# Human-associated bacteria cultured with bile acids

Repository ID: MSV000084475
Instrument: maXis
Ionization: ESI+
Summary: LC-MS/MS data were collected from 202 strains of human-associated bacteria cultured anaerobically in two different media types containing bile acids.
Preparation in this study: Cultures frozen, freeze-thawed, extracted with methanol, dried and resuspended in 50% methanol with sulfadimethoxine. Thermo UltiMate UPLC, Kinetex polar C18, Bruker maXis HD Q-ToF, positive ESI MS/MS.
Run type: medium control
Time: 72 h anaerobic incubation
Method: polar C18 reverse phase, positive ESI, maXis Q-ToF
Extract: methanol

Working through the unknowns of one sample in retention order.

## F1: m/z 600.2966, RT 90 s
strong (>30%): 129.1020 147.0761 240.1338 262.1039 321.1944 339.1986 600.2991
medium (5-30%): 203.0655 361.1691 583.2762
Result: Fragments with one fitting formula: 147.0761 C5H11N2O3+.

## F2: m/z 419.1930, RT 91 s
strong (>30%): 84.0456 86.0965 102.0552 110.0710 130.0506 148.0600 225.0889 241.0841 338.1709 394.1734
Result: Fragments with one fitting formula: 110.0710 C5H8N3+, 102.0552 C4H8NO2+, 86.0965 C5H12N+. Often a marker: 110.0710 (histidine immonium), 86.0965 (leucine or isoleucine immonium); isomers are possible.

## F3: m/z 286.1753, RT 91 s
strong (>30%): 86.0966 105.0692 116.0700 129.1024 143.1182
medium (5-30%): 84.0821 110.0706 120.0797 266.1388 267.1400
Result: C13H24N3O4+; most likely C13H23N3O4 as [M+H]+. No structure assigned. Class: Carboxylic acids and derivatives.
Candidates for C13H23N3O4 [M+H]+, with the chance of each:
  Gly-Leu-Pro, CC(C)CC(NC(=O)CN)C(=O)N1CCCC1C(=O)O, p=0.19
  CC(C)CC(N)C(=O)NCC(=O)N1CCCC1C(=O)O, p=0.14
  Ala-Val-Pro, CC(N)C(=O)NC(C(=O)N1CCCC1C(=O)O)C(C)C, p=0.06
  Gly-Ile-Pro, CCC(C)C(NC(=O)CN)C(=O)N1CCCC1C(=O)O, p=0.06
  none of these, p=0.55

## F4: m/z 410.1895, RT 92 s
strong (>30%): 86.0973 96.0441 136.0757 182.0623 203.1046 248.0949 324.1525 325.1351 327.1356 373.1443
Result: Fragments with one fitting formula: 86.0973 C5H12N+. Often a marker: 86.0973 (leucine or isoleucine immonium); isomers are possible.

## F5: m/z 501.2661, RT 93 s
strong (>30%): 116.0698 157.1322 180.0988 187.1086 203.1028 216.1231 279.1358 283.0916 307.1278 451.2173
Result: C21H37N6O8+; most likely C21H36N6O8 as [M+H]+. No structure assigned. Class: Polypeptides. This scan alone may not settle the call.
Candidates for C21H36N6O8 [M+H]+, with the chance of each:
  CC(C)CC(NC(=O)C(C)N)C(=O)NC(CC(N)=O)C(=O)N1CCCC1C(=O)NC(CO)C(=O)O (in silico), p=0.06
  CCC(C)C(NC(=O)C(C)N)C(=O)NC(CC(N)=O)C(=O)N1CCCC1C(=O)NC(CO)C(=O)O (in silico), p=0.04
  none of these, p=0.90

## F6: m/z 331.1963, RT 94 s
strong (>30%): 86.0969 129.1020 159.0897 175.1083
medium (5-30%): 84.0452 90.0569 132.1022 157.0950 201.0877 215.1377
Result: Ion formula probably C14H27N4O5+. This scan alone may not settle the call.
Candidates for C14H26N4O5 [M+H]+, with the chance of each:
  Leu-Gln-Ala, CC(C)CC(N)C(=O)NC(CCC(N)=O)C(=O)NC(C)C(=O)O, p=0.09
  Ile-Gln-Ala, CCC(C)C(N)C(=O)NC(CCC(N)=O)C(=O)NC(C)C(=O)O, p=0.05
  none of these, p=0.86

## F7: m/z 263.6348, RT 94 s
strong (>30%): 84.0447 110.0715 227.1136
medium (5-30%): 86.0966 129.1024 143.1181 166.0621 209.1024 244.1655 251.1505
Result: Unknown.

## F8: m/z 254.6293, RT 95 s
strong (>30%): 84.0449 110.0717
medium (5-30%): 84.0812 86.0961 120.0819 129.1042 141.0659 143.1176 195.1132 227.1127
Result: Not annotated.
